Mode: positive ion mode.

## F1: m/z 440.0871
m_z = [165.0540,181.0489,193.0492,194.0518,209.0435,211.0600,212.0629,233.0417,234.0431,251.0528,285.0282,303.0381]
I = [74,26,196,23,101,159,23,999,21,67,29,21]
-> No formula scored well. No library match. Retention 1.2 min.

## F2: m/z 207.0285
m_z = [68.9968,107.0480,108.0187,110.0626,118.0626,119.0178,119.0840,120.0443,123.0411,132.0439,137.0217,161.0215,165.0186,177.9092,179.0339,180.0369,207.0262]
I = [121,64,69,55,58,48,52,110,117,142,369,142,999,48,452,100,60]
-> Reads as metal adduct ion. Confidence 0.60. Retention 2.2 min.

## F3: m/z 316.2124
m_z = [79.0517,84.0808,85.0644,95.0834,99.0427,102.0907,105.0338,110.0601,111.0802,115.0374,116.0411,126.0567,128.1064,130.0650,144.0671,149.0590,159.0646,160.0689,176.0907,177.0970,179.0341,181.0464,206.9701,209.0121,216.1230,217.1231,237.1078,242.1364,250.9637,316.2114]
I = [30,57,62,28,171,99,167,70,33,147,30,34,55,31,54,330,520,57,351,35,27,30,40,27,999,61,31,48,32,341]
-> [M+H]+ of C16H29NO5; a weak lead is COC(=O)CCC(=O)OCCN1C(C)(C)CC(O)CC1(C)C or something close to it. Confidence 0.52. Retention 1.6 min.
Annotated peaks: m/z 84.0808 C5H10N+; m/z 85.0644 C5H9O+; m/z 102.0907 C5H12NO+; m/z 105.0338 C7H5O+; m/z 110.0601 C6H8NO+; m/z 128.1064 C7H14NO+; m/z 149.0590 C9H9O2+; m/z 159.0646 C7H11O4+; m/z 176.0907 C7H14NO4+; m/z 216.1230 C10H18NO4+; m/z 316.2114 precursor
Structure candidates for C16H29NO5 [M+H]+, most likely first: COC(=O)CCC(=O)OCCN1C(C)(C)CC(O)CC1(C)C, p=41%; C=C(CC(=O)OC)OOCCN1C(C)(C)CC(O)CC1(C)C, p=7%; COC(=O)CCC(=O)OCCN1C(C)(C)CCC(O)C1(C)C, p=5%; none of these, p=47%

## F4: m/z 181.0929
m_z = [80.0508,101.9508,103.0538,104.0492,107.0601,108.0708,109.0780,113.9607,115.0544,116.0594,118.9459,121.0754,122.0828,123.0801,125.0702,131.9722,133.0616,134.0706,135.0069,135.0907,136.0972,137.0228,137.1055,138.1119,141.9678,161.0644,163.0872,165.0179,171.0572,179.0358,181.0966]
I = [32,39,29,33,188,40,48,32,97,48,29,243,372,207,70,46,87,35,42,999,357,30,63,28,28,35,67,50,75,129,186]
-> No formula scored well. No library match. Retention 2.3 min.

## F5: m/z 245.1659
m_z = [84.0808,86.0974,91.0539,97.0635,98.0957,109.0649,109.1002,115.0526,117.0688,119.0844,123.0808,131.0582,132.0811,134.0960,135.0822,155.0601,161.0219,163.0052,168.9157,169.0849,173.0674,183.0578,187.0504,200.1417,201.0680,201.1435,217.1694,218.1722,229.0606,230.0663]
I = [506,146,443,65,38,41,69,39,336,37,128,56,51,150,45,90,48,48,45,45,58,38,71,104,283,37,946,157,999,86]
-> Precursor loses CO to 217.1694. Low-mass fragments fit 134.0960 C9H12N+, 91.0539 C7H7+, 84.0808 C5H10N+. Possible markers: 91.0539 (benzyl or tropylium), 84.0808 (lysine or pipecolate immonium). No formula scored well. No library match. Retention 2.3 min.

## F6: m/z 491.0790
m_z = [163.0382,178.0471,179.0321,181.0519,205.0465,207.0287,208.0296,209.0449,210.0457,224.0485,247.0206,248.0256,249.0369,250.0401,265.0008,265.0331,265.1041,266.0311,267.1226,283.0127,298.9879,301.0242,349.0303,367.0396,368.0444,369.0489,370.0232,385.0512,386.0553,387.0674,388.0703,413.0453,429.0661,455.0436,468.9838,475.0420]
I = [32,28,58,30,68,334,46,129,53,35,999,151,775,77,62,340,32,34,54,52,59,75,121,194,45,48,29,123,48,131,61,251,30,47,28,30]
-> Formula candidates: C18H23N2O10S2+ 0.22. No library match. Retention 1.5 min.

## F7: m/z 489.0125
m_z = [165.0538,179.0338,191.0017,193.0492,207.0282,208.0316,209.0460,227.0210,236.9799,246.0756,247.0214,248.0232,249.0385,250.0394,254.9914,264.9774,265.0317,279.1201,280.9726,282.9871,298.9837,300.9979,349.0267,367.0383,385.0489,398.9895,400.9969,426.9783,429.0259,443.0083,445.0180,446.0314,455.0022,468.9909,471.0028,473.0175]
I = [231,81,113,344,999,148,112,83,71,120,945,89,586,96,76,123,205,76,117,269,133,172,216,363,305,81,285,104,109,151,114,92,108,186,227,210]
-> Reads as metal adduct ion. Confidence 0.60. Retention 1.3 min.

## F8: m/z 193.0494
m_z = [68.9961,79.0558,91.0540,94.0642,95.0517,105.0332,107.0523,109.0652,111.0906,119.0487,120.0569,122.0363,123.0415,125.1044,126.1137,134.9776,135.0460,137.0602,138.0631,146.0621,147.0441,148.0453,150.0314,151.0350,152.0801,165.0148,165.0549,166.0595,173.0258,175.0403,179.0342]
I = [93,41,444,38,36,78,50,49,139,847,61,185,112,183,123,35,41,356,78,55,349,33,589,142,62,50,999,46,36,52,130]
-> C10H9O4+; most likely C10H8O4 as [M+H]+. No structure assigned. Confidence 0.72. Retention 1.4 min.
Annotated peaks: m/z 68.9961 C3HO2+; m/z 91.0540 C7H7+; m/z 105.0332 C7H5O+; m/z 109.0652 C7H9O+; m/z 119.0487 C8H7O+; m/z 122.0363 C7H6O2+•; m/z 137.0602 C8H9O2+; m/z 147.0441 C9H7O2+; m/z 150.0314 C8H6O3+•; m/z 165.0549 C9H9O3+; m/z 179.0342 C9H7O4+

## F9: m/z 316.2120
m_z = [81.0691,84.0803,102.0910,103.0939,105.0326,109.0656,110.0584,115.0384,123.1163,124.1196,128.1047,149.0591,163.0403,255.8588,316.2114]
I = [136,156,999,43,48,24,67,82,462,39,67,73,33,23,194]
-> C16H30NO5+; most likely C16H29NO5 as [M+H]+. No structure assigned. Likely class: Fatty Acyls. Confidence 0.89. Retention 2.3 min.
Annotated peaks: m/z 81.0691 C6H9+; m/z 84.0803 C5H10N+; m/z 102.0910 C5H12NO+; m/z 105.0326 C7H5O+; m/z 115.0384 C5H7O3+; m/z 123.1163 C9H15+; m/z 149.0591 C9H9O2+; m/z 316.2114 precursor
Structure candidates for C16H29NO5 [M+H]+, most likely first: COC(=O)CCC(=O)OCCN1C(C)(C)CC(O)CC1(C)C, p=11%; CC1(C)CC(OC(=O)CCCC(=O)O)CC(C)(C)N1CCO (in silico), p=3%; COC(=O)CCC(=O)OC1CC(C)(C)N(CCO)C(C)(C)C1 (in silico), p=3%; none of these, p=83%

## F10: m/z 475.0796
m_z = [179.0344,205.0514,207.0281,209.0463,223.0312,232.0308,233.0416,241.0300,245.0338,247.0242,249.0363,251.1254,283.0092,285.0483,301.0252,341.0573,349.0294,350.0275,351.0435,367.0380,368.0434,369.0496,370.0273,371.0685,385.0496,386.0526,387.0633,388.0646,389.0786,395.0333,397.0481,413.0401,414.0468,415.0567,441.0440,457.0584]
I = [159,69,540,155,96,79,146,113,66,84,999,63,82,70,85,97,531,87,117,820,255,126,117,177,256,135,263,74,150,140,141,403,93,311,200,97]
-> Precursor loses C2H4O2 to 415.0567, C3H2O3 to 389.0786. No formula scored well. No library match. Retention 1.5 min.

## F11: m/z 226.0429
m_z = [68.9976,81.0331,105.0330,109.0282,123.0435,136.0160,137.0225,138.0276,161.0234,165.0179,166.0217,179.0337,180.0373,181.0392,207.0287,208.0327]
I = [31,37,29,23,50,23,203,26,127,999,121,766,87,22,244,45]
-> C10H9O6+; most likely C10H8O6 as [M+H]+. No structure assigned. What was isolated is the M+1 isotope of that ion. Confidence 0.92. Retention 1.9 min.

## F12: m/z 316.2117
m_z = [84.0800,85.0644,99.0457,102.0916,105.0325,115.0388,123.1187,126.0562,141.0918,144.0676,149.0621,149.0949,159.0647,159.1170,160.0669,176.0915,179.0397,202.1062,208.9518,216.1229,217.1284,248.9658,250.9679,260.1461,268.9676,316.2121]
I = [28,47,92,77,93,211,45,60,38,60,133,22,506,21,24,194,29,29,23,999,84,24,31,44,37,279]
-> [M+H]+ of C16H29NO5; best candidate, uncertain: COC(=O)CCC(=O)OCCN1C(C)(C)CC(O)CC1(C)C. Confidence 0.53. Retention 1.6 min.
Annotated peaks: m/z 85.0644 C5H9O+; m/z 102.0916 C5H12NO+; m/z 105.0325 C7H5O+; m/z 115.0388 C5H7O3+; m/z 159.0647 C7H11O4+; m/z 176.0915 C7H14NO4+; m/z 216.1229 C10H18NO4+; m/z 316.2121 precursor
Structure candidates for C16H29NO5 [M+H]+, most likely first: COC(=O)CCC(=O)OCCN1C(C)(C)CC(O)CC1(C)C, p=53%; C=C(CC(=O)OC)OOCCN1C(C)(C)CC(O)CC1(C)C, p=6%; COC(=O)CCC(=O)OCCN1C(C)(C)CCC(O)C1(C)C, p=3%; none of these, p=38%

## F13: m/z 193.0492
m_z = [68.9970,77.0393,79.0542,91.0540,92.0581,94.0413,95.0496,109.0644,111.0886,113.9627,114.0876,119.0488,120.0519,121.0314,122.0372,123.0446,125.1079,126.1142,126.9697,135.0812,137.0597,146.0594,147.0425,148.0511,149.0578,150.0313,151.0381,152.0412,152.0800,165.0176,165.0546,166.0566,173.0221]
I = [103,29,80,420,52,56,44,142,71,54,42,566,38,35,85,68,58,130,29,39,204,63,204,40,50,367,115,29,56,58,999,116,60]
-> C10H9O4+; most likely C10H8O4 as [M+H]+. No structure assigned. Confidence 0.71. Retention 1.3 min.
Annotated peaks: m/z 68.9970 C3HO2+; m/z 79.0542 C6H7+; m/z 91.0540 C7H7+; m/z 95.0496 C6H7O+; m/z 109.0644 C7H9O+; m/z 119.0488 C8H7O+; m/z 123.0446 C7H7O2+; m/z 137.0597 C8H9O2+; m/z 150.0313 C8H6O3+•; m/z 151.0381 C8H7O3+; m/z 165.0176 C8H5O4+; m/z 165.0546 C9H9O3+

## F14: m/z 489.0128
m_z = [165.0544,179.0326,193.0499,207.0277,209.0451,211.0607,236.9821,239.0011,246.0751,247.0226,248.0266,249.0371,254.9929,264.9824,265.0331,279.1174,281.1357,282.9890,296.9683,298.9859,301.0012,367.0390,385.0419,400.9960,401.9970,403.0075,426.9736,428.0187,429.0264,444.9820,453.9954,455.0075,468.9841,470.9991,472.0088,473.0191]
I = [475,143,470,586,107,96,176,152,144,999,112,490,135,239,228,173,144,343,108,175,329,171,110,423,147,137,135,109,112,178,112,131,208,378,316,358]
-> Reads as metal adduct ion. Confidence 0.60. Retention 1.2 min.

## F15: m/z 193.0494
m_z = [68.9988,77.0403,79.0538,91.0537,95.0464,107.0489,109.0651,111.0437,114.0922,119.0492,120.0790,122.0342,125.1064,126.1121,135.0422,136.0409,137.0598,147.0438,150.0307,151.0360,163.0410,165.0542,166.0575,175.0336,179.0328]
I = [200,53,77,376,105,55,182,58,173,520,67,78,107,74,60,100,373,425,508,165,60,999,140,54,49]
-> C10H9O4+; most likely C10H8O4 as [M+H]+. No structure assigned. Confidence 0.71. Retention 1.3 min.
Annotated peaks: m/z 79.0538 C6H7+; m/z 91.0537 C7H7+; m/z 107.0489 C7H7O+; m/z 109.0651 C7H9O+; m/z 111.0437 C6H7O2+; m/z 119.0492 C8H7O+; m/z 137.0598 C8H9O2+; m/z 147.0438 C9H7O2+; m/z 150.0307 C8H6O3+•; m/z 165.0542 C9H9O3+; m/z 179.0328 C9H7O4+

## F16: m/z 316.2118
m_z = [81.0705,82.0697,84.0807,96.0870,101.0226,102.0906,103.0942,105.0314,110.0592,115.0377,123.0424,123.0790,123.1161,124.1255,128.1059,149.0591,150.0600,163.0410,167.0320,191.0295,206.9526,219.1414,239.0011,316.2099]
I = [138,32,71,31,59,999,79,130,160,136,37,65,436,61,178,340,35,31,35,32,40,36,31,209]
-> C16H30NO5+; most likely C16H29NO5 as [M+H]+. No structure assigned. Likely class: Fatty Acyls. Confidence 0.87. Retention 2.2 min.
Annotated peaks: m/z 81.0705 C6H9+; m/z 84.0807 C5H10N+; m/z 101.0226 C4H5O3+; m/z 102.0906 C5H12NO+; m/z 110.0592 C6H8NO+; m/z 115.0377 C5H7O3+; m/z 123.1161 C9H15+; m/z 128.1059 C7H14NO+; m/z 149.0591 C9H9O2+; m/z 316.2099 precursor
Structure candidates for C16H29NO5 [M+H]+, most likely first: COC(=O)CCC(=O)OCCN1C(C)(C)CC(O)CC1(C)C, p=21%; COC(=O)CCC(=O)OC1CC(C)(C)N(CCO)C(C)(C)C1 (in silico), p=6%; none of these, p=73%

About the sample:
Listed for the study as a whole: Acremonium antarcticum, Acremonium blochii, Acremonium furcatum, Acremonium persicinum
MS platform: impact HD
Preparation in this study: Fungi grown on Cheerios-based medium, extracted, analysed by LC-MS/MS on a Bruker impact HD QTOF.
Sample: method: LC-MS/MS, Bruker impact HD; medium: Cheerios-based medium
Study: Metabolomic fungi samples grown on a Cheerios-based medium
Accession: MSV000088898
